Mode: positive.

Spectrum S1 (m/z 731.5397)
119.0897=0.043
166.0993=0.046
184.0722=0.198 C9H12O4+•
223.0970=0.043 C12H15O4+
315.1260=0.043
317.2892=0.051
343.2208=0.042
355.3028=0.063
377.2660=1.000
378.2690=0.271
379.3006=0.063 C27H39O+
547.5691=0.046
643.5592=0.046 C40H76NaO4+
644.0081=0.064
Assignment: The ion is C42H76NaO8+. This scan alone may not settle the call. Observed at 436 s.

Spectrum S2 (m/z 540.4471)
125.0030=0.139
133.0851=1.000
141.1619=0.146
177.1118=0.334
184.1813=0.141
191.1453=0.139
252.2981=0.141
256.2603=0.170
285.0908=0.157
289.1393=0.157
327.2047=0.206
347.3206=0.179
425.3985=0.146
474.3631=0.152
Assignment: Likely formula C28H58O8 ([M+NH4]+, ion C28H62NO8+). Much of the strong signal is not assigned to this ion. Observed at 447 s.

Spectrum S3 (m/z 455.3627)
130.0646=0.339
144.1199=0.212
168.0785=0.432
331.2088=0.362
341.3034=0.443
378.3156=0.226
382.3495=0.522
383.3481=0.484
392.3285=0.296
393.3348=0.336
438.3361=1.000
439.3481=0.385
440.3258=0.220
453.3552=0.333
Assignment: Ion formula probably C29H47N2O2+. Much of the strong signal is not assigned to this ion. Observed at 454 s.

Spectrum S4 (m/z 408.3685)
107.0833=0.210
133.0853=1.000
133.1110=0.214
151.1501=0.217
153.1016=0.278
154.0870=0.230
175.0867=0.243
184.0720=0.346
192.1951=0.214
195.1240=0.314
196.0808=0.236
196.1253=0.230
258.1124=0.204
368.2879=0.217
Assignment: Low-mass fragments fit 154.0870 C8H12NO2+. Observed at 458 s.

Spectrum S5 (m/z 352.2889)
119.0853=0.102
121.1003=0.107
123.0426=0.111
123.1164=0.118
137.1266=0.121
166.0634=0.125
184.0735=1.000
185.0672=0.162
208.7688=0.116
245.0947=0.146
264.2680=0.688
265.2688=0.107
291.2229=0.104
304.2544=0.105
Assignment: Low-mass fragments fit 123.1164 C9H15+, 121.1003 C9H13+, 119.0853 C9H11+. Observed at 479 s.

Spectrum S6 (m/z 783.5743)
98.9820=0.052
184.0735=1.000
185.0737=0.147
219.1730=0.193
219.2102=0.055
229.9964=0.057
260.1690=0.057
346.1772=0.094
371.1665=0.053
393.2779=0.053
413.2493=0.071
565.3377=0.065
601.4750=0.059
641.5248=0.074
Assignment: Tentatively the lipid PC 36:4 (C44H80NO8P, [M+H]+). The selected precursor is its M+1 isotope peak. Observed at 559 s.

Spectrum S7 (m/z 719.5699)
65.9723=0.048
103.0735=0.051
184.0375=0.048 C4H11NO5P+
184.0742=1.000 C5H15NO4P+
184.1140=0.069
185.0755=0.086
229.1469=0.049
417.3809=0.046
510.5594=0.047 C34H72NO+
538.5160=0.067 C34H68NO3+
575.5057=0.117
576.5041=0.187
577.5101=0.087
719.5659=0.063 C39H80N2O7P+ precursor
Assignment: Tentatively the lipid SM 34:1;O3 (C39H79N2O7P, [M+H]+). Observed at 569 s.

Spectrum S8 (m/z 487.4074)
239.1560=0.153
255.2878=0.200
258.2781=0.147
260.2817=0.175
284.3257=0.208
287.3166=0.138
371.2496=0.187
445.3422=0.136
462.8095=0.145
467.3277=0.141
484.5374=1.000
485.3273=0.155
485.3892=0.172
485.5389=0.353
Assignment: Mass differences fit C8H13NO5 to 284.3257. Observed at 607 s.

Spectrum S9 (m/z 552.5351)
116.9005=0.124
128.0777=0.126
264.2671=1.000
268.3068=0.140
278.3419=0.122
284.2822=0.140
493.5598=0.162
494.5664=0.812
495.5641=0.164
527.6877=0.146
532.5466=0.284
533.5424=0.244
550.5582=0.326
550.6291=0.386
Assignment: Tentatively the lipid Cer 35:1;O2 (C35H69NO3, [M+H]+). Much of the strong signal is not assigned to this ion. Observed at 622 s.

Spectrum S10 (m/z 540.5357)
252.2696=0.215 C17H34N+
264.2687=0.457 C18H34N+
265.2668=0.209
266.2802=0.119
282.2798=1.000 C18H36NO+
283.2835=0.302
284.2925=0.220
300.2898=0.365 C18H38NO2+
301.2973=0.243
336.3620=0.181 C23H46N+
337.3673=0.111
425.4141=0.091
523.5269=0.106
538.5932=0.110
Assignment: Ion formula probably C34H70NO3+. Observed at 623 s.

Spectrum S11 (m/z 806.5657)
92.0573=0.102
166.0968=0.126
181.1242=0.127
184.0739=1.000
185.0756=0.107
196.9976=0.098 C6H7NaO4P+
245.1259=0.094
468.2708=0.109
494.5711=0.210
639.3355=0.096
724.5693=0.112
771.6777=0.152
789.5229=0.114
804.6044=0.094
Assignment: Ion formula probably C44H82NNaO8P+. This spectrum alone may not be enough to confirm it. Observed at 640 s.

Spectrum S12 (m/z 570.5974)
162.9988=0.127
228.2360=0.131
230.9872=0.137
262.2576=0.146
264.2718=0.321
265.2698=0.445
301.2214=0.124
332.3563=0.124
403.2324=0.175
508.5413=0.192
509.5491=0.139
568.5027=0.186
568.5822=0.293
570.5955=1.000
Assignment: No confident match or formula. Observed at 680 s.

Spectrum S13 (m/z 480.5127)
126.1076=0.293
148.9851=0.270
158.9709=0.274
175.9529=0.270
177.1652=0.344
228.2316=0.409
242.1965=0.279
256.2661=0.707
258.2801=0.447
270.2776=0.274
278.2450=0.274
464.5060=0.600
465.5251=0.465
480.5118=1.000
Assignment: Ion formula probably C32H66NO+. This scan alone may not settle the call. Much of the strong signal is not assigned to this ion. Observed at 718 s.

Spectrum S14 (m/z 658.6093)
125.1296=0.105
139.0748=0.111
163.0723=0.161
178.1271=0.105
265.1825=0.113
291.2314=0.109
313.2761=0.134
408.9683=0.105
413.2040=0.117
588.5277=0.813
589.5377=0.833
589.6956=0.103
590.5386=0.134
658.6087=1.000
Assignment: Ion formula probably C41H81NNaO3+. Another ion of the same compound would help confirm this. Observed at 729 s.

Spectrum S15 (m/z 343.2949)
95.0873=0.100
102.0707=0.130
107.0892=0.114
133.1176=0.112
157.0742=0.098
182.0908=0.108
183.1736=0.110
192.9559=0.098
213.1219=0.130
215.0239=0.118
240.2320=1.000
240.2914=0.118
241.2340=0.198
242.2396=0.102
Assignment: The ion is C19H39N2O3+. Observed at 792 s.

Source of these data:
Organism listed for the study: Pseudomonas aeruginosa group
Acquired on: maXis
Health: cystic fibrosis
Material: sputum culture in artificial CF medium
Setting: pH 6
Project: WinCF pH Experiments
